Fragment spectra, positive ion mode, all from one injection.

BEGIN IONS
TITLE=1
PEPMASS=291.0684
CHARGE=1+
291.068 999 precursor
129.016 712 C3H6NaO4+
185.042 233 C6H10NaO5+
175.042 200
174.038 184
175.002 59
84.081 32
159.027 30
201.018 29
110.071 26
85.028 25
70.065 22
129.102 17
267.995 17
219.029 16
178.059 16
170.059 13
72.081 12
136.075 11
143.019 10
84.044 9
132.102 9
END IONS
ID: Ion C9H16NaO9+, likely [M+Na]+ of C9H16O9; structure open. A better scan would help confirm this. It comes off at 0.4 min.
Candidates for C9H16O9 [M+Na]+, with the chance of each: 2-(beta-mannosyl)-glyceric acid, O=C(O)C(CO)OC1OC(CO)C(O)C(O)C1O, p=6%; beta-mannosylglycerate, O=C(OC1OC(CO)C(O)C(O)C1O)C(O)CO, p=6%; none of these, p=88%

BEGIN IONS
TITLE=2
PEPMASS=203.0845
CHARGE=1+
171.058 999 C7H11N2OS+
203.085 427 precursor
185.074 350 C8H13N2OS+
116.070 143 C5H10NO2+
70.064 90 C4H8N+
172.108 76
109.076 58 C6H9N2+
170.051 58
96.067 42
115.086 42 C5H11N2O+
138.079 40
124.063 39
133.097 36
88.086 36
158.129 34
71.059 32
128.040 27
142.056 26
188.040 26
97.075 24
100.024 22
179.981 19
END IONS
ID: Ion formula probably C8H15N2O2S+. It comes off at 0.5 min.

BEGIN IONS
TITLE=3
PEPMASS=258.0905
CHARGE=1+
152.049 999 C3H10N3O2S+
107.049 268 C7H7O+
258.090 183 precursor
87.079 140
86.071 136 C3H8N3+
135.022 114 C3H7N2O2S+
73.040 34
198.076 21
70.065 20
86.097 20
104.107 20
84.081 18
119.069 16
59.048 14
129.102 12
155.064 10
END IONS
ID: Ion C10H16N3O3S+, likely [M+H]+ of C10H15N3O3S; structure open. It comes off at 0.5 min.
Candidates for C10H15N3O3S [M+H]+, with the chance of each: N=C(N)NCCS(=O)(=O)Cc1ccc(O)cc1 (in silico), p=18%; none of these, p=82%

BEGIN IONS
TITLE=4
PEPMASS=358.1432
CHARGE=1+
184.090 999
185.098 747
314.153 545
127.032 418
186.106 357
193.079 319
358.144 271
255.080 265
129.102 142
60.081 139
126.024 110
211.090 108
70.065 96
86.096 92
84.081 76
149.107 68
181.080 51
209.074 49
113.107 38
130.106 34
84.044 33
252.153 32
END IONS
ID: Losses from the precursor: CO2 to 314.153. Small ions: 149.107 C9H13N2+, 129.102 C6H13N2O+, 86.096 C5H12N+, 84.081 C5H10N+, 70.065 C4H8N+, 60.081 C3H10N+. Formula candidates: C15H24N3O5S+ (score 0.44, explains 98%). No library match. It comes off at 0.5 min.

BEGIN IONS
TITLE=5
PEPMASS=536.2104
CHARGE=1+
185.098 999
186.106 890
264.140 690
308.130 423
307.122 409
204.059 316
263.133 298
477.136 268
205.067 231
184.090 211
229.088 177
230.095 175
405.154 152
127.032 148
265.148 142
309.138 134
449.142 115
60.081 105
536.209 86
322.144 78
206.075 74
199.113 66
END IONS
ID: Losses from the precursor: C3H9N to 477.136. Small ions: 60.081 C3H10N+. No confident formula. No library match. It comes off at 0.6 min.

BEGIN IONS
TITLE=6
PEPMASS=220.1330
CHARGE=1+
220.133 999 precursor
202.096 104
174.127 63 C12H16N+
90.055 45 C3H8NO2+
146.096 23 C10H12N+
161.063 22
174.103 21 C12H14O+•
116.034 11
120.081 10 C8H10N+
84.081 9 C5H10N+
176.118 9
135.091 9
184.096 9
202.143 8
129.070 7 C10H9+
124.075 7 C7H10NO+
72.045 7 C3H6NO+
133.075 6
147.104 6
202.123 6 C13H16NO+
72.081 5 C4H10N+
110.071 5
END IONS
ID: Ion C13H18NO2+, likely [M+H]+ of C13H17NO2; structure open. It comes off at 0.7 min.
Candidates for C13H17NO2 [M+H]+, with the chance of each: alminoprofen, C=C(C)CNc1ccc(C(C)C(=O)O)cc1, p=33%; Pethidinic acid, CN1CCC(C(=O)O)(c2ccccc2)CC1, p=8%; none of these, p=59%

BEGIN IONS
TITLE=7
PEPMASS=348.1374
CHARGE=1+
185.098 999
348.137 301 precursor
227.064 109 C13H11N2S+
126.025 87
127.032 79 C5H7N2S+
289.064 69 C14H13N2O3S+
86.096 62 C5H12N+
186.105 57 C8H16N3S+
60.081 53 C3H10N+
184.090 38
110.071 35
286.136 29
70.065 26
154.086 25
304.146 19
245.073 17
152.056 16
91.054 16
120.081 15
58.066 14
129.102 12
273.280 12
END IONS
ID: Ion formula probably C17H22N3O3S+. It comes off at 0.7 min.

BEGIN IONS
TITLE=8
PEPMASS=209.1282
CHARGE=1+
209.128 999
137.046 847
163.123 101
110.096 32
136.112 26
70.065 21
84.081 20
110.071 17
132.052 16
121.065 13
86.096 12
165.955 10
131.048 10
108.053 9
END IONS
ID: Ion formula probably C11H17N2O2+. It comes off at 0.7 min.

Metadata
Source given for the study: environmental samples
Instrument: Q Exactive
Method: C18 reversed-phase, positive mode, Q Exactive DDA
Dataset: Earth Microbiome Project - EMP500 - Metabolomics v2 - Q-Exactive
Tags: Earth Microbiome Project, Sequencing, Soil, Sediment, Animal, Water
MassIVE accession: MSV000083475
